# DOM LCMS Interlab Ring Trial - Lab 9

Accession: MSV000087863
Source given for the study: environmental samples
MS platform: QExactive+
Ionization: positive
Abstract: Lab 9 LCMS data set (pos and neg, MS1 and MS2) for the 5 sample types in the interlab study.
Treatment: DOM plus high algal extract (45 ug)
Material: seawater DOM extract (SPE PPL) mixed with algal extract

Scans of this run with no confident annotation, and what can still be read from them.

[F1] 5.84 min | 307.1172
55.0550 6 C4H7+
159.1168 5 C12H15+ (C4H4O6 lost)
173.0959 6 C12H13O+ (C4H6O5 lost)
187.1116 7 C13H15O+ (C3H4O5 lost)
201.0907 5 C13H13O2+ (C3H6O4 lost)
201.1271 6 C14H17O+ (C2H2O5 lost)
215.1066 5 C14H15O2+ (C2H4O4 lost)
217.0493 100 C12H9O4+ (C4H10O2 lost)
229.1222 8 C15H17O2+ (CH2O4 lost)
233.1169 5 C14H17O3+ (C2H2O3 lost)
243.1378 8
247.1327 7
261.1482 9
271.1325 5
289.1068 49 C16H17O5+ (H2O lost)
289.1427 12
289.1790 7
307.1169 35 C16H19O6+ (precursor)
Interpretation: Ion formula probably C16H19O6+. The call may need more than this one scan. (p = 0.65)

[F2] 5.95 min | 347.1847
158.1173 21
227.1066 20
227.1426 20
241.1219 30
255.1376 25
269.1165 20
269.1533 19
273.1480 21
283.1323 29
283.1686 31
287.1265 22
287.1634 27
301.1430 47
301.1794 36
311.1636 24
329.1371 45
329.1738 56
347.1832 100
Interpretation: Precursor loses 2 H2O to 311.1636, CH2O2 to 301.1794, C2H6O to 301.1430, CH2O2 + H2O to 283.1686. Formula: undetermined. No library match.

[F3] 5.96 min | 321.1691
145.1010 16 C11H13+ (C7H12O5 lost)
159.1166 16 C12H15+ (C6H10O5 lost)
173.0959 15 C12H13O+ (C6H12O4 lost)
201.0907 14 C13H13O2+ (C5H12O3 lost)
201.1272 16 C14H17O+ (C4H8O4 lost)
215.1065 17 C14H15O2+ (C4H10O3 lost)
229.1220 18 C15H17O2+ (C3H8O3 lost)
243.1375 20
247.1329 15 C15H19O3+ (C3H6O2 lost)
257.1532 28
261.1118 16 C15H17O4+ (C3H8O lost)
261.1482 20 C16H21O3+ (C2H4O2 lost)
275.1277 19 C16H19O4+ (C2H6O lost)
275.1638 29 C17H23O3+ (CH2O2 lost)
285.1479 18
303.1224 18
303.1586 51
321.1686 100 C18H25O5+ (precursor)
Interpretation: C18H25O5+; most likely C18H24O5 as [M+H]+. No structure assigned. (p = 0.88)

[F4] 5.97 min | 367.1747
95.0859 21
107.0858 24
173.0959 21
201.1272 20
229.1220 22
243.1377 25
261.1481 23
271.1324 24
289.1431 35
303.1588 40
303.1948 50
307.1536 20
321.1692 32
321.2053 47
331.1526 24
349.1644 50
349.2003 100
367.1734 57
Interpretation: Precursor loses H2O to 349.1644, C2H4O2 to 307.1536, CH2O2 + H2O to 303.1588. Low-mass fragments fit 107.0858 C8H11+, 95.0859 C7H11+. Formula: undetermined. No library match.

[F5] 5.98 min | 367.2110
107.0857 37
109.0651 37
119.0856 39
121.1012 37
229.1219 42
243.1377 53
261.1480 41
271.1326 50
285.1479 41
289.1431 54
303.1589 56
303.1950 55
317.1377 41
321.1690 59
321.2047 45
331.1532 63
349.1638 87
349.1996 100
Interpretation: Ion formula probably C20H31O6+.

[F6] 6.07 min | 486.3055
54.0340 2
81.0704 7 C6H9+
84.0812 6 C5H10N+
101.0236 15 C4H5O3+
102.0916 4 C5H12NO+
119.0339 4
123.1169 21 C9H15+
145.0494 14 C6H9O4+
161.0806 2
187.0963 4 C9H15O4+
202.1072 9 C9H16NO4+
204.1229 4
244.1539 100 C12H22NO4+
270.1695 4
326.2325 2
486.3058 49 C25H44NO8+ (precursor)
Interpretation: Ion formula probably C25H44NO8+. (p = 0.73).
Chance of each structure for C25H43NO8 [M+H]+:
- CC(C)OC(=O)CCC(=O)OCCN1C(C)(C)CC(OC(=O)CCC(=O)OC(C)C)CC1(C)C (in silico) (11%)
- not listed (89%)

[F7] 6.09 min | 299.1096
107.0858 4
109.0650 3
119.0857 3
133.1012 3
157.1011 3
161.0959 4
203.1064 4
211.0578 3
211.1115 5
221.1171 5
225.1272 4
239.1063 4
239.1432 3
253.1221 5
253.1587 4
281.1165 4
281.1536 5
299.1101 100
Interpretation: The ion is C12H20NaO7+. This ion alone may not settle the call.

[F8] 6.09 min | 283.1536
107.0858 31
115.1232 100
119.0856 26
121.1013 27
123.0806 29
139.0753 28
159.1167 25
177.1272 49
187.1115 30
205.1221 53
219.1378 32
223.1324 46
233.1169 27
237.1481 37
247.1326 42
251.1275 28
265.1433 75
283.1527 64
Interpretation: Precursor loses H2O to 265.1433, 2 H2O to 247.1326, CH2O2 to 237.1481, C2H4O2 to 223.1324. Low-mass fragments fit 159.1167 C12H15+, 123.0806 C8H11O+, 121.1013 C9H13+, 119.0856 C9H11+, 115.1232 C6H15N2+, 107.0858 C8H11+. Formula: undetermined. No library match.

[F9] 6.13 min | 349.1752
171.1167 5 C13H15+ (C5H10N2O5 lost)
215.1066 5 C14H15O2+ (C4H10N2O3 lost)
225.1271 6 C16H17O+ (C2H8N2O4 lost)
229.1225 7 C15H17O2+ (C3H8N2O3 lost)
243.1131 6 C14H15N2O2+ (C4H10O3 lost)
243.1376 8 C16H19O2+ (C2H6N2O3 lost)
257.1282 71 C15H17N2O2+ (C3H8O3 lost)
257.1537 8 C17H21O2+ (CH4N2O3 lost)
271.1325 8 C17H19O3+ (CH6N2O2 lost)
285.1231 100 C16H17N2O3+ (C2H8O2 lost)
285.1463 12
289.1432 7 C17H21O4+ (CH4N2O lost)
303.1586 14
313.1432 8
313.1794 5
317.1497 53 C17H21N2O4+ (CH4O lost)
331.1535 19
331.1891 9
Interpretation: C18H25N2O5+; most likely C18H24N2O5 as [M+H]+. No structure assigned. (p = 0.87)

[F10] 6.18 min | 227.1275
107.0858 29 C8H11+ (C4H8O4 lost)
109.0651 13 C7H9O+ (C5H10O3 lost)
111.0443 12 C6H7O2+ (C6H12O2 lost)
121.1013 28 C9H13+ (C3H6O4 lost)
123.0805 23 C8H11O+ (C4H8O3 lost)
139.0388 23 C7H7O3+ (C5H12O lost)
139.1116 19 C9H15O+ (C3H4O3 lost)
149.0960 48 C10H13O+ (C2H6O3 lost)
151.1116 13 C10H15O+ (C2H4O3 lost)
167.1065 37 C10H15O2+ (C2H4O2 lost)
169.0858 16 C9H13O3+ (C3H6O lost)
177.0909 50 C11H13O2+ (CH6O2 lost)
181.1221 13 C11H17O2+ (CH2O2 lost)
191.1065 15 C12H15O2+ (2 H2O lost)
195.1014 100 C11H15O3+ (CH4O lost)
209.1171 19 C12H17O3+ (H2O lost)
213.1120 16 C11H17O4+ (CH2 lost)
227.1279 32 C12H19O4+ (precursor)
Interpretation: C12H19O4+; most likely C12H18O4 as [M+H]+. No structure assigned. (p = 0.87)

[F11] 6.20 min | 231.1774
57.0706 33 C4H9+ (C9H18OS lost)
67.0549 10 C5H7+ (C8H20OS lost)
71.0862 39 C5H11+ (C8H16OS lost)
81.0704 24 C6H9+ (C7H18OS lost)
95.0859 11 C7H11+ (C6H16OS lost)
123.1170 9 C9H15+ (C4H12OS lost)
141.1273 31 C9H17O+ (C4H10S lost)
143.0854 9
157.0414 11
157.1011 12
169.1586 65 C11H21O+ (C2H6S lost)
171.1167 14
185.0960 12
185.1323 16
203.1064 10
213.0909 11
213.1272 10
231.1773 100 C13H27OS+ (precursor)
Interpretation: Ion formula probably C13H27OS+. The call may need more than this one scan. (p = 0.84)

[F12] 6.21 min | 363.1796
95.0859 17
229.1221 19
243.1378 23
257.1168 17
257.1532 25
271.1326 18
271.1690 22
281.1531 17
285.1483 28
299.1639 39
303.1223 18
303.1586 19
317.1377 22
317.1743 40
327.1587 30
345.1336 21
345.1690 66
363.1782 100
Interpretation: Precursor loses 2 H2O to 327.1587, CH2O2 to 317.1743, C2H4O2 to 303.1586, CH2O2 + H2O to 299.1639. Low-mass fragments fit 95.0859 C7H11+. Formula: undetermined. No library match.

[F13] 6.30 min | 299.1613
55.0550 31 C4H7+
57.0706 67 C4H9+
83.0861 39 C6H11+
101.0964 58 C6H13O+ (C6H15O5P lost)
107.0858 18 C8H11+ (C4H17O6P lost)
109.1014 37 C8H13+ (C4H15O6P lost)
125.0962 17 C8H13O+ (C4H15O5P lost)
137.0960 27 C9H13O+ (C3H15O5P lost)
143.0103 14 C2H8O5P+ (C10H20O lost)
155.1066 16 C9H15O2+ (C3H13O4P lost)
193.1587 15
199.0728 92 C6H16O5P+ (C6H12O lost)
235.1691 29
245.1533 34
253.1795 24
263.1638 22
281.1742 23
299.1629 100 C12H28O6P+ (precursor)
Interpretation: Tentatively Bis(2-butoxyethyl) hydrogen phosphate, CCCCOCCOP(=O)(O)OCCOCCCC (C12H27O6P, [M+H]+). Likely class: Organic phosphoric acids and derivatives. (p = 0.52).
Chance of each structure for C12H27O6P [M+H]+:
- Bis(2-butoxyethyl) hydrogen phosphate, CCCCOCCOP(=O)(O)OCCOCCCC (52%)
- bis[2-(2-methylpropoxy)ethyl] hydrogen phosphate, CC(C)COCCOP(=O)(O)OCCOCC(C)C (9%)
- bis(1-butoxyethyl) hydrogen phosphate, CCCCOC(C)OP(=O)(O)OC(C)OCCCC (4%)
- bis(3-propoxypropyl) hydrogen phosphate, CCCOCCCOP(=O)(O)OCCCOCCC (3%)
- not listed (32%)

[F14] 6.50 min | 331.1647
134.0600 3
166.0862 7 C9H12NO2+ (C9H11NO2 lost)
174.0912 3
211.1114 2
225.1271 2
229.1333 100 C14H17N2O+ (C4H6O3 lost)
243.1490 4 C15H19N2O+ (C3H4O3 lost)
255.1489 7 C16H19N2O+ (C2H4O3 lost)
257.1281 27 C15H17N2O2+ (C3H6O2 lost)
271.1439 34 C16H19N2O2+ (C2H4O2 lost)
285.1478 4
285.1841 2
299.1389 25 C17H19N2O3+ (CH4O lost)
303.1700 64 C17H23N2O3+ (CO lost)
313.1413 2
313.1545 5 C18H21N2O3+ (H2O lost)
313.1793 3
331.1658 11 C18H23N2O4+ (precursor)
Interpretation: C18H23N2O4+; most likely C18H22N2O4 as [M+H]+. No structure assigned. (p = 0.86).
Chance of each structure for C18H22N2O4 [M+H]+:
- CCC1=C(C)C(=O)NC1=Cc1[nH]c(C=O)c(CCC(=O)OC)c1C (30%)
- CCC1=C(C)C(=Cc2[nH]c(C=O)c(CCC(=O)OC)c2C)NC1=O (5%)
- not listed (65%)

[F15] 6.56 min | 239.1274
59.0499 12 C3H7O+ (C10H12O3 lost)
81.0704 8 C6H9+ (C7H10O4 lost)
95.0495 18 C6H7O+ (C7H12O3 lost)
95.0859 10 C7H11+ (C6H8O4 lost)
97.0652 7 C6H9O+ (C7H10O3 lost)
105.0338 82 C7H5O+ (C6H14O3 lost)
109.1014 8 C8H13+ (C5H6O4 lost)
119.0856 9 C9H11+ (C4H8O4 lost)
133.1011 11 C10H13+ (C3H6O4 lost)
137.0960 7 C9H13O+ (C4H6O3 lost)
161.0960 9 C11H13O+ (C2H6O3 lost)
163.0752 100 C10H11O2+ (C3H8O2 lost)
179.1065 15 C11H15O2+ (C2H4O2 lost)
193.1222 7 C12H17O2+ (CH2O2 lost)
207.1014 7 C12H15O3+ (CH4O lost)
221.1171 8 C13H17O3+ (H2O lost)
221.1533 35
239.1274 15 C13H19O4+ (precursor)
Interpretation: C13H19O4+; most likely C13H18O4 as [M+H]+. No structure assigned. (p = 0.81)

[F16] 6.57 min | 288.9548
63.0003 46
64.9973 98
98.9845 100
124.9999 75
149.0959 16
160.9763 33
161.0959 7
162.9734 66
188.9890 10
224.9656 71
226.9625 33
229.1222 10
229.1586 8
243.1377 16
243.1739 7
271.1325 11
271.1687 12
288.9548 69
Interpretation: Formula: undetermined. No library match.

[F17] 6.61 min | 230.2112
69.0705 21 C5H9+ (C8H19NO2 lost)
81.0704 11 C6H9+ (C7H19NO2 lost)
83.0860 14 C6H11+ (C7H17NO2 lost)
95.0859 14 C7H11+ (C6H17NO2 lost)
97.0652 11 C6H9O+ (C7H19NO lost)
97.1015 14 C7H13+ (C6H15NO2 lost)
107.0858 10 C8H11+ (C5H17NO2 lost)
121.1013 14 C9H13+ (C4H15NO2 lost)
135.1168 34 C10H15+ (C3H13NO2 lost)
152.1149 11
152.1432 10 C10H18N+ (C3H10O2 lost)
153.1272 22 C10H17O+ (C3H11NO lost)
177.1636 30 C13H21+ (2 H2O + NH3 lost)
180.1098 23
195.1379 8
195.1742 19 C13H23O+ (H2O + NH3 lost)
198.1487 100
212.2007 11 C13H26NO+ (H2O lost)
Interpretation: The ion is C13H28NO2+. (p = 1.00)

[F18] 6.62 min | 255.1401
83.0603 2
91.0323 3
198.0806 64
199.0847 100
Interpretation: Ion formula probably C14H21O4+. What was isolated is the M+2 isotope of that ion.

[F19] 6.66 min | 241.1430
67.0549 19 C5H7+ (C8H14O4 lost)
81.0704 16 C6H9+ (C7H12O4 lost)
83.0497 20 C5H7O+ (C8H14O3 lost)
93.0703 15 C7H9+ (C6H12O4 lost)
99.0444 18 C5H7O2+ (C8H14O2 lost)
107.0858 18 C8H11+ (C5H10O4 lost)
109.1014 23 C8H13+ (C5H8O4 lost)
111.0443 84 C6H7O2+ (C7H14O2 lost)
111.0807 25 C7H11O+ (C6H10O3 lost)
121.1013 20 C9H13+ (C4H8O4 lost)
135.1167 34 C10H15+ (C3H6O4 lost)
145.1011 21 C11H13+ (C2H8O4 lost)
153.1273 80 C10H17O+ (C3H4O3 lost)
163.1116 78 C11H15O+ (C2H6O3 lost)
181.1221 100 C11H17O2+ (C2H4O2 lost)
191.1065 73 C12H15O2+ (CH6O2 lost)
209.1170 25 C12H17O3+ (CH4O lost)
227.1275 85 C12H19O4+ (CH2 lost)
Interpretation: C13H21O4+; most likely C13H20O4 as [M+H]+. No structure assigned. (p = 0.71).
Chance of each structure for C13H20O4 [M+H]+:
- methyl 7-(3-hydroxy-5-oxocyclopenten-1-yl)heptanoate, COC(=O)CCCCCCC1=CC(O)CC1=O (9%)
- methyl 7-(2,5-dioxocyclopentyl)heptanoate, COC(=O)CCCCCCC1C(=O)CCC1=O (9%)
- methyl 7-(2-methyl-5-oxo-2H-furan-4-yl)heptanoate, COC(=O)CCCCCCC1=CC(C)OC1=O (4%)
- methyl 7-(4-hydroxy-5-oxocyclopenten-1-yl)heptanoate, COC(=O)CCCCCCC1=CCC(O)C1=O (4%)
- not listed (74%)

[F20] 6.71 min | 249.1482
83.0496 12 C5H7O+ (C10H14O2 lost)
95.0495 14 C6H7O+ (C9H14O2 lost)
111.0443 12 C6H7O2+ (C9H14O lost)
119.0857 19 C9H11+ (C6H10O3 lost)
147.0803 13 C10H11O+ (C5H10O2 lost)
147.1167 12 C11H15+ (C4H6O3 lost)
161.1323 12 C12H17+ (C3H4O3 lost)
165.0545 15 C9H9O3+ (C6H12 lost)
175.1116 13 C12H15O+ (C3H6O2 lost)
189.0908 19 C12H13O2+ (C3H8O lost)
189.1272 22 C13H17O+ (C2H4O2 lost)
203.1064 17 C13H15O2+ (C2H6O lost)
203.1429 25 C14H19O+ (CH2O2 lost)
207.1378 19 C13H19O2+ (C2H2O lost)
221.1170 16 C13H17O3+ (C2H4 lost)
231.1014 15
231.1376 31 C15H19O2+ (H2O lost)
249.1478 100 C15H21O3+ (precursor)
Interpretation: C15H21O3+; most likely C15H20O3 as [M+H]+. No structure assigned. Likely class: Prenol lipids. (p = 0.79)

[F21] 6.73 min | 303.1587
69.0341 24 C4H5O+
145.1011 12 C11H13+ (C7H10O4 lost)
157.1011 14 C12H13+ (C6H10O4 lost)
173.0959 15 C12H13O+ (C6H10O3 lost)
197.1322 17 C15H17+ (C3H6O4 lost)
215.1064 12 C14H15O2+ (C4H8O2 lost)
215.1428 15 C15H19O+ (C3H4O3 lost)
225.1272 13 C16H17O+ (C2H6O3 lost)
229.1222 15 C15H17O2+ (C3H6O2 lost)
239.1427 12 C17H19O+ (CH2O2 + H2O lost)
243.1017 15 C15H15O3+ (C3H8O lost)
243.1376 33 C16H19O2+ (C2H4O2 lost)
257.1283 14
257.1532 40
267.1374 14
285.1480 47
285.1839 14
303.1582 100 C18H23O4+ (precursor)
Interpretation: The ion is C18H23O4+. (p = 1.00)

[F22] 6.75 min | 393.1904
81.0704 25 C6H9+
83.0496 25 C5H7O+
95.0859 26 C7H11+
107.0858 27 C8H11+
119.0856 28 C9H11+
121.1014 23 C9H13+
241.1222 23 C16H17O2+ (C5H12O5 lost)
269.1532 26
297.1483 25 C19H21O3+ (C2H8O4 lost)
315.1590 33 C19H23O4+ (C2H6O3 lost)
329.1743 29
333.1691 29
343.1537 23
347.1840 28
357.1688 30
361.1642 23
375.1792 59
393.1894 100 C21H29O7+ (precursor)
Interpretation: C21H29O7+; most likely C21H28O7 as [M+H]+. No structure assigned. (p = 0.90)

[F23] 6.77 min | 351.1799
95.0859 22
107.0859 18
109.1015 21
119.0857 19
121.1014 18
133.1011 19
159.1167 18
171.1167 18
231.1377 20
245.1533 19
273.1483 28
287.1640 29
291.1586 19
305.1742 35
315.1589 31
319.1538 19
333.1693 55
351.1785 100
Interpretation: Precursor loses CH4O to 319.1538, 2 H2O to 315.1589, CH2O2 + H2O to 287.1640, C6H12O6 to 171.1167. Low-mass fragments fit 171.1167 C13H15+, 159.1167 C12H15+, 133.1011 C10H13+, 121.1014 C9H13+, 119.0857 C9H11+, 109.1015 C8H13+, 107.0859 C8H11+, 95.0859 C7H11+. Formula: undetermined. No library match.

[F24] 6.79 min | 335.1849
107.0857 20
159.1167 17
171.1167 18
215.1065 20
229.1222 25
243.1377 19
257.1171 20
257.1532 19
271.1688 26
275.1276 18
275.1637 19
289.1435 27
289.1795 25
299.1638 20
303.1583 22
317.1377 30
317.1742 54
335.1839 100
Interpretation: Precursor loses 2 H2O to 299.1638, CH2O2 to 289.1795, C2H6O to 289.1435, CH2O2 + H2O to 271.1688. Low-mass fragments fit 159.1167 C12H15+, 107.0857 C8H11+. Formula: undetermined. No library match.

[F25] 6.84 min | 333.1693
119.0857 13 C9H11+
121.1013 14 C9H13+
157.1010 15 C12H13+ (C7H12O5 lost)
171.1166 16 C13H15+ (C6H10O5 lost)
185.1324 14 C14H17+ (C5H8O5 lost)
213.1272 16 C15H17O+ (C4H8O4 lost)
227.1428 18 C16H19O+ (C3H6O4 lost)
241.1222 14 C16H17O2+ (C3H8O3 lost)
245.1533 13 C16H21O2+ (C3H4O3 lost)
255.1375 22
269.1533 27 C18H21O2+ (CH2O2 + H2O lost)
273.1483 23 C17H21O3+ (C2H4O2 lost)
287.1640 39 C18H23O3+ (CH2O2 lost)
297.1484 16 C19H21O3+ (2 H2O lost)
315.1216 15
315.1584 46
315.1951 22
333.1684 100 C19H25O5+ (precursor)
Interpretation: The ion is C19H25O5+. (p = 1.00)
